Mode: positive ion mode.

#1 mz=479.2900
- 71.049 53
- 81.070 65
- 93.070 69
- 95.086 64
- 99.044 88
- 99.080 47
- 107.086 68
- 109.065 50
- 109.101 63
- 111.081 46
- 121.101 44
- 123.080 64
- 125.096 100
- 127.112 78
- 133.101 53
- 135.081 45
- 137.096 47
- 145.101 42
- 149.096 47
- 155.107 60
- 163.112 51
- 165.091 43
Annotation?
By mass alone: 163.112 C11H15O+, 155.107 C9H15O2+, 145.101 C11H13+, 137.096 C9H13O+, 133.101 C10H13+, 127.112 C8H15O+, 111.081 C7H11O+, 109.101 C8H13+, 109.065 C7H9O+, 107.086 C8H11+, 99.080 C6H11O+, 99.044 C5H7O2+, 95.086 C7H11+, 93.070 C7H9+, 81.070 C6H9+, 71.049 C4H7O+. Formula: undetermined. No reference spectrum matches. Eluted at 4.0 min.

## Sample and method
Source: Homo sapiens
Acquired on: Q Exactive
Extract: ethanol-water (9:1)
Material: oral cavity swab
Time: day 3
Method: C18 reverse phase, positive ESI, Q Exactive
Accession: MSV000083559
